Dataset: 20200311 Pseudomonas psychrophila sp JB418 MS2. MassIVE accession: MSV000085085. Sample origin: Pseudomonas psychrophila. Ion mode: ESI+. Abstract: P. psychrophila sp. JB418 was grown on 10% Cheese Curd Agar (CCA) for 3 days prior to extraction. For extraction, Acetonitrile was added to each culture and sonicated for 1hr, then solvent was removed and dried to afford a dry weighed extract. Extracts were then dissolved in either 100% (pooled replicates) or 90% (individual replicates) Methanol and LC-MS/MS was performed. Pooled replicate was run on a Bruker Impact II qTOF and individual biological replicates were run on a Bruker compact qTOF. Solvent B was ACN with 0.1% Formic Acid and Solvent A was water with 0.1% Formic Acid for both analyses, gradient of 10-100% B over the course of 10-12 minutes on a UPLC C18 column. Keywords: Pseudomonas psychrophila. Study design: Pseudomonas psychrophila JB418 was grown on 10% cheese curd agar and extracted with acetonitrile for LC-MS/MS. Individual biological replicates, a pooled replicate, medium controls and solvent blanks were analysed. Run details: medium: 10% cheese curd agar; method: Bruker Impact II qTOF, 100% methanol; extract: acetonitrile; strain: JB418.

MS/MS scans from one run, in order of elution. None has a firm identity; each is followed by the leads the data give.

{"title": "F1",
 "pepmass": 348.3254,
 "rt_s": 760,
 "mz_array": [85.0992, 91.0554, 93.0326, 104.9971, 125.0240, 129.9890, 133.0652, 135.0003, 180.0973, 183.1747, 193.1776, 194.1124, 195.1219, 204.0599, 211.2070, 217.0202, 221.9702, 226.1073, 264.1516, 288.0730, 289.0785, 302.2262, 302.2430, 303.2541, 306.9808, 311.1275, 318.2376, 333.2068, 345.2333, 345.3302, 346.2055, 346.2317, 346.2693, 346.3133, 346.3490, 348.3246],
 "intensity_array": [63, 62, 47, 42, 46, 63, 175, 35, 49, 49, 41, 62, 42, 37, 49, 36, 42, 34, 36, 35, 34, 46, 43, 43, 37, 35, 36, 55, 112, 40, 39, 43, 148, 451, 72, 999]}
Tentative composition C23H42NO+.

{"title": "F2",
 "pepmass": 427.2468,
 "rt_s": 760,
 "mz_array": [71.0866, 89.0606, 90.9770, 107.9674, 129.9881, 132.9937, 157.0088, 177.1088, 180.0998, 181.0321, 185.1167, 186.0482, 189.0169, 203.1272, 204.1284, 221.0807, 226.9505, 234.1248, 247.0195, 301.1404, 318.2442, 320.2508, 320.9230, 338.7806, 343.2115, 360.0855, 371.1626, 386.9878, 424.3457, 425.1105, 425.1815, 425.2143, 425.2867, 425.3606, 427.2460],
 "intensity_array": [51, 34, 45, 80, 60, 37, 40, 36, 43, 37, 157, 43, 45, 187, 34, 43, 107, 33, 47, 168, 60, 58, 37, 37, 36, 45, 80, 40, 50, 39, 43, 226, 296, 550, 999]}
Low-mass fragments fit 89.0606 C4H9O2+, 71.0866 C5H11+. No confident formula. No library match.

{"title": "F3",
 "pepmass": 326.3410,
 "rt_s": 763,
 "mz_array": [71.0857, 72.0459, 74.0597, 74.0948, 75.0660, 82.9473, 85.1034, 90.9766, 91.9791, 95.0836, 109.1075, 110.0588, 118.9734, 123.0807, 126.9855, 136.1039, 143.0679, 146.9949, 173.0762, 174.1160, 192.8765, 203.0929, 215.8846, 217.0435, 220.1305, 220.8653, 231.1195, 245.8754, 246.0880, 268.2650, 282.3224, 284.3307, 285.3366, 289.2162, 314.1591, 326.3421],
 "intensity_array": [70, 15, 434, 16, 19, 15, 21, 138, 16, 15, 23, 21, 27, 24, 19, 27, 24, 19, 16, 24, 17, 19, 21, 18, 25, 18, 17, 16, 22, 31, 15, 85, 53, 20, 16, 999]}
Tentative composition C21H44NO+. (p = 0.60).
Assigned peaks: 326.3421 precursor; 284.3307 C19H42N+ loss of C2H2O; 268.2650 C17H34NO+ loss of C4H10; 74.0597 C3H8NO+; 71.0857 C5H11+

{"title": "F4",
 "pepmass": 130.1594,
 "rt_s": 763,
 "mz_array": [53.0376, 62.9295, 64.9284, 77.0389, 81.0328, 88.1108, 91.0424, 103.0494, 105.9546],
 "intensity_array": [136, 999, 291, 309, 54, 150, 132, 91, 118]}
Tentative composition C8H20N+. Some main peaks are unassigned, so the spectrum may be mixed.

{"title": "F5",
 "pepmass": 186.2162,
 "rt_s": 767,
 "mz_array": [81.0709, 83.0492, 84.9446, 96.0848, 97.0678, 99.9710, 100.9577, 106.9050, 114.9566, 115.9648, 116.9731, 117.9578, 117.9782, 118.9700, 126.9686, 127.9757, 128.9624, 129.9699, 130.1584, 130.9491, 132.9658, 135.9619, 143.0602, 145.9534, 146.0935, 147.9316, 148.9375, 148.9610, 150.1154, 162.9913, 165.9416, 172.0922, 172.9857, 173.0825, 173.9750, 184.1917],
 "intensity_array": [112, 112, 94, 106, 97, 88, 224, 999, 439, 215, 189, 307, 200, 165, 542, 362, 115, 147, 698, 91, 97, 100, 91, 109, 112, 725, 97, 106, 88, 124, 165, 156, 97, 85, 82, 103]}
No confident formula. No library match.

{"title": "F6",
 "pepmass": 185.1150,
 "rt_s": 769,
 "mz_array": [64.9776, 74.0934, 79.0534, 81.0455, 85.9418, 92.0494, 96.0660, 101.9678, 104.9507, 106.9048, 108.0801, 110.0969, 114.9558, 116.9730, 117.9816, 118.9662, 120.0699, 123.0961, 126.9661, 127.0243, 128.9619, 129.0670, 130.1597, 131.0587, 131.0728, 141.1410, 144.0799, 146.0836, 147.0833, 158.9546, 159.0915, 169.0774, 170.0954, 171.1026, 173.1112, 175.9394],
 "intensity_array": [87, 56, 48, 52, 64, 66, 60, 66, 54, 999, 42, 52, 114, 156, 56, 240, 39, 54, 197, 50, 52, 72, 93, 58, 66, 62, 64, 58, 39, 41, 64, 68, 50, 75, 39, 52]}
Low-mass fragments fit 110.0969 C7H12N+. No confident formula. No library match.

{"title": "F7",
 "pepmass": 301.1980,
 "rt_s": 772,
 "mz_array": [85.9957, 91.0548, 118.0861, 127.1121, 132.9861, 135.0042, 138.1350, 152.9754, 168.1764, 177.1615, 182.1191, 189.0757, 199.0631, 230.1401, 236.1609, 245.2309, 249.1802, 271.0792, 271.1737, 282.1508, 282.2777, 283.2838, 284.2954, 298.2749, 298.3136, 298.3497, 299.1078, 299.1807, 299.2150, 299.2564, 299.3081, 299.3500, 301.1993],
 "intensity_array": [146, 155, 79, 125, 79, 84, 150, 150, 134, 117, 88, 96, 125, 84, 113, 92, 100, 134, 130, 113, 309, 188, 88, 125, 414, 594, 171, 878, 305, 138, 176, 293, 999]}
Low-mass fragments fit 91.0548 C7H7+. No confident formula. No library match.

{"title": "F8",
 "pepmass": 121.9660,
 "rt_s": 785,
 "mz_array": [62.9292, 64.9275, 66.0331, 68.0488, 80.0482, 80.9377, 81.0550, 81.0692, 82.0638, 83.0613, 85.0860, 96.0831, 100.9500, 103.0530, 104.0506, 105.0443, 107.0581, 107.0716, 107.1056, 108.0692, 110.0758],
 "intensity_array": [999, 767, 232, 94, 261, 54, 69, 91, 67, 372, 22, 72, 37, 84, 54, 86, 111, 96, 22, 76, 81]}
Reads as inorganic or metal-containing ion. (p = 0.80)

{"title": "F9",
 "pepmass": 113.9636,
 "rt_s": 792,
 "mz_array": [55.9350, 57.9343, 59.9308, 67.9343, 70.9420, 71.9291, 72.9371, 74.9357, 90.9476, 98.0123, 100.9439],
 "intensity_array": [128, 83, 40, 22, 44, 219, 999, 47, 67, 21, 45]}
Reads as inorganic or metal-containing ion. (p = 0.80)

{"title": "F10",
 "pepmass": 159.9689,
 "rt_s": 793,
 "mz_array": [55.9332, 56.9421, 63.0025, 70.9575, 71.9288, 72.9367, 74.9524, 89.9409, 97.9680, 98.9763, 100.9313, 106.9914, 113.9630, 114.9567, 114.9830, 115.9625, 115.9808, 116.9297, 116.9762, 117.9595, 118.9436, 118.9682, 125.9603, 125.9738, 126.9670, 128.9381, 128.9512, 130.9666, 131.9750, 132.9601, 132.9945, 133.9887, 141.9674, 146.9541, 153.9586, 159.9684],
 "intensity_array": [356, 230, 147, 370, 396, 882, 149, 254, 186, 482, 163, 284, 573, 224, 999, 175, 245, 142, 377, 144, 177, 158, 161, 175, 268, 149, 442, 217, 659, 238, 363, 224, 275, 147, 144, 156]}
Losses from the precursor: CO to 131.9750, CH2O2 to 113.9630. No confident formula. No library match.

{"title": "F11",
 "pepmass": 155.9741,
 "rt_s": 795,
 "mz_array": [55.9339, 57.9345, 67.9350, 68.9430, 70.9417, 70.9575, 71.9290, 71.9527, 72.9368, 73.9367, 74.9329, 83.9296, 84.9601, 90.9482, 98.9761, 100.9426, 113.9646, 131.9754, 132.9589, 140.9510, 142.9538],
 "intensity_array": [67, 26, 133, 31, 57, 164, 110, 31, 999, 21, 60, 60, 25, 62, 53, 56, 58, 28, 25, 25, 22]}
Reads as inorganic or metal-containing ion. (p = 0.80)

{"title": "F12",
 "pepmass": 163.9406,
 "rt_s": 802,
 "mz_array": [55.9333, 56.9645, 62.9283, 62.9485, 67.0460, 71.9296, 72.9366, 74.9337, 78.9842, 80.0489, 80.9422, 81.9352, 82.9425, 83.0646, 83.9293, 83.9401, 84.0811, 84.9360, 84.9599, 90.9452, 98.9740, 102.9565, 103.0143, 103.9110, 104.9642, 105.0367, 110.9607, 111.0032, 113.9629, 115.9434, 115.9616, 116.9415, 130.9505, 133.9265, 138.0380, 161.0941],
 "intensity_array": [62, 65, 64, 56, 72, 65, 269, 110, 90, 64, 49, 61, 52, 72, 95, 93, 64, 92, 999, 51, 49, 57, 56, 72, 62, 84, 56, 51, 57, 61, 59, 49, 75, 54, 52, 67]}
No confident formula. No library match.

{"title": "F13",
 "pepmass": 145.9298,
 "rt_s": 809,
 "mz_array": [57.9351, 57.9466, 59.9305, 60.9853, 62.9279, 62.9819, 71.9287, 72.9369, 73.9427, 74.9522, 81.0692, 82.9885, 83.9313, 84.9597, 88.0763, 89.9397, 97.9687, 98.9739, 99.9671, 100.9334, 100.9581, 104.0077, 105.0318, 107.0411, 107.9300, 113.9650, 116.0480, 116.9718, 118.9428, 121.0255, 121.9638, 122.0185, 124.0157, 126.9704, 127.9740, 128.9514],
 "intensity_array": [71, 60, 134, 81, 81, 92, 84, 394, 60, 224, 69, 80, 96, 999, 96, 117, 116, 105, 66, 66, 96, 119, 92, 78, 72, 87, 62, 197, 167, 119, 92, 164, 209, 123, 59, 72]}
No confident formula. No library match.

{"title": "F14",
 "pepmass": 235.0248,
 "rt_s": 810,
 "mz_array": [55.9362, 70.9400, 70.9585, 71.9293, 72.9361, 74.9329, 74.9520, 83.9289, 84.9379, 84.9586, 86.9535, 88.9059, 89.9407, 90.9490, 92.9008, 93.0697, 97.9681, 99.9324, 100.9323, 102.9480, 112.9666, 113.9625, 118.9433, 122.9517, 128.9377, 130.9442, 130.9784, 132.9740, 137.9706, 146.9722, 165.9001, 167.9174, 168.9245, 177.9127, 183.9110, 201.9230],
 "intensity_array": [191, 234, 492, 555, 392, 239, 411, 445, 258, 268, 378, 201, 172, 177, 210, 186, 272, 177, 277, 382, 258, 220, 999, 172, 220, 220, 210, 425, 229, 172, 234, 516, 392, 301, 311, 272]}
No confident formula. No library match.

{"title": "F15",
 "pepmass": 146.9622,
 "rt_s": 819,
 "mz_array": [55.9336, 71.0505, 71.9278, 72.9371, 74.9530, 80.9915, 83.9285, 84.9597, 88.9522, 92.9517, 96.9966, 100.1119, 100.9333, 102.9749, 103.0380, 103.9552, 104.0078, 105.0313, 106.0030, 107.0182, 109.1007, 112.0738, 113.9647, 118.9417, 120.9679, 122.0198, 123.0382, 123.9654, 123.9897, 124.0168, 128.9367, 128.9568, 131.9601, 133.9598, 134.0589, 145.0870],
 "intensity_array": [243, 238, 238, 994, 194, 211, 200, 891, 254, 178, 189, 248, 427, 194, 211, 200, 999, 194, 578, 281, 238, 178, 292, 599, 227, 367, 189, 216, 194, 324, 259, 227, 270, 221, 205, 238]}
Losses from the precursor: HNCO to 103.9552. No confident formula. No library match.

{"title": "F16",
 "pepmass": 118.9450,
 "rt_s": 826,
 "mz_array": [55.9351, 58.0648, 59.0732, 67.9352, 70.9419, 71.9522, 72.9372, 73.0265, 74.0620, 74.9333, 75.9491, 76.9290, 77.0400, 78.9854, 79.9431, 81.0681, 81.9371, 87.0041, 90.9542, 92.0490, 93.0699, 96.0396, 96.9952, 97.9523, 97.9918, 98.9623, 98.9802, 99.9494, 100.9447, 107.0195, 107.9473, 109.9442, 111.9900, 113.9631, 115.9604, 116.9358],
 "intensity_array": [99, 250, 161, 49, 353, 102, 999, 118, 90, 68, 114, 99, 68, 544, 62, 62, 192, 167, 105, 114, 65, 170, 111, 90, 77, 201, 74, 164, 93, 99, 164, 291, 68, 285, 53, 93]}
Losses from the precursor: CH4S to 70.9419. No confident formula. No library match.
